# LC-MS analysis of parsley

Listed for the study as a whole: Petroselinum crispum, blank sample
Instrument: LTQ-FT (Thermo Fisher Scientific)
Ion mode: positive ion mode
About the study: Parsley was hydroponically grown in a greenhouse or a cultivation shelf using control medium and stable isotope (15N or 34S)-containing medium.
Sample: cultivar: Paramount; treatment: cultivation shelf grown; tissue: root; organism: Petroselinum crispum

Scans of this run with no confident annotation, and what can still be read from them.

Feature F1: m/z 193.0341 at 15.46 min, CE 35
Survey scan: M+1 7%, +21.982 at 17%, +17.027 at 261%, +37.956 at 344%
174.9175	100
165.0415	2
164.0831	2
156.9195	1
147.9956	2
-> Likely inorganic or metal-containing ion. A better scan would help confirm this. Estimated probability 0.78.

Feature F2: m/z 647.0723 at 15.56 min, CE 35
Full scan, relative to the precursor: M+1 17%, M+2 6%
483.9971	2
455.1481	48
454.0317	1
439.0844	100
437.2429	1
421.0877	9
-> Tentative formulas, best first: C16H29N2O21P2+ (score 0.21, explains 95%).

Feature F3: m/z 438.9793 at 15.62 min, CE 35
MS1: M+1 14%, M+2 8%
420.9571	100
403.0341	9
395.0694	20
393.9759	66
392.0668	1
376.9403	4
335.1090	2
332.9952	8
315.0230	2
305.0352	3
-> Likely inorganic or metal-containing ion. Estimated probability 0.80.

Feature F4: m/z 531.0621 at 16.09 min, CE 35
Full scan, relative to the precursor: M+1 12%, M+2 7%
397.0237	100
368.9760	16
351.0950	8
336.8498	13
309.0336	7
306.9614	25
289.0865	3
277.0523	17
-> Likely inorganic or metal-containing ion. A better scan would help confirm this. Estimated probability 0.78.

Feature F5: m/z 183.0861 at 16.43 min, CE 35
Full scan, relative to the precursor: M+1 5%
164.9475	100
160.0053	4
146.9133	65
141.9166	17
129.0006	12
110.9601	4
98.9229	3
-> Tentative composition C6H15O6+. Some main peaks are unassigned, so the spectrum may be mixed.

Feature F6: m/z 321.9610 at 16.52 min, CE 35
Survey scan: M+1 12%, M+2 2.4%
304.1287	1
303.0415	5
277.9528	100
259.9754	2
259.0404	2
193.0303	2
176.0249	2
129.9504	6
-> Likely inorganic or metal-containing ion. Estimated probability 0.65.

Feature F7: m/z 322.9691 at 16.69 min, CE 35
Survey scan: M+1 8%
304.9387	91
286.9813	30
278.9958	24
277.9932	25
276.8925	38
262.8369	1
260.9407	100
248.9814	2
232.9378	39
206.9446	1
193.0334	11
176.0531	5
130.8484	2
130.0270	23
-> Likely inorganic or metal-containing ion. Estimated probability 0.65.

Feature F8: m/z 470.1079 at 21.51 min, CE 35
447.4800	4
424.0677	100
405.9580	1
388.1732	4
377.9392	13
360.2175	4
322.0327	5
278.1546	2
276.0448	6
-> Tentative formulas, best first: C23H20NO10+ (score 0.70, explains 60%). Mass differences fit C2H6O to 424.0677. The spectrum may be mixed.

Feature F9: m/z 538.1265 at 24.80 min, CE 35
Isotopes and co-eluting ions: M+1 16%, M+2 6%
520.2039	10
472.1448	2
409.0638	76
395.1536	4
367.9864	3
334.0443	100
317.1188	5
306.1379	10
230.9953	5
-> No confident match or formula.

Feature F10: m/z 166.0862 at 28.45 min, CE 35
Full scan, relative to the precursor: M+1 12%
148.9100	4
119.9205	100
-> Tentative composition C9H12NO2+. Some main peaks are unassigned, so the spectrum may be mixed.

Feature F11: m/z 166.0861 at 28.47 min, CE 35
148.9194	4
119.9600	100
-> Tentative composition C9H12NO2+. A better scan would help confirm this. Some main peaks are unassigned, so the spectrum may be mixed. The spectrum may be mixed.

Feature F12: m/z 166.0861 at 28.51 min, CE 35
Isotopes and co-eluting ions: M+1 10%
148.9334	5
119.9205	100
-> Tentative composition C9H12NO2+. A better scan would help confirm this. Some main peaks are unassigned, so the spectrum may be mixed.

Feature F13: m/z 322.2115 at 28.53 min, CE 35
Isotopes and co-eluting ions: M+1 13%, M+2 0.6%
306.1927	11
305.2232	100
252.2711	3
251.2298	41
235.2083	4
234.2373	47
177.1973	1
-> Tentative composition C17H28N3O3+. A better scan would help confirm this. Some main peaks are unassigned, so the spectrum may be mixed.

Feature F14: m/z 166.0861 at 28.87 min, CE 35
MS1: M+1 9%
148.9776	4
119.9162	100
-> Tentative composition C9H12NO2+. Some main peaks are unassigned, so the spectrum may be mixed.

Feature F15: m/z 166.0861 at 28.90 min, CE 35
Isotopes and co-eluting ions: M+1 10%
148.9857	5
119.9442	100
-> Tentative composition C9H12NO2+. A better scan would help confirm this. Some main peaks are unassigned, so the spectrum may be mixed.

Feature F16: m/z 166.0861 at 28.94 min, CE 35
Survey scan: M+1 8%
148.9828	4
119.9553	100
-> The ion is C9H12NO2+. A better scan would help confirm this. Some main peaks are unassigned, so the spectrum may be mixed.
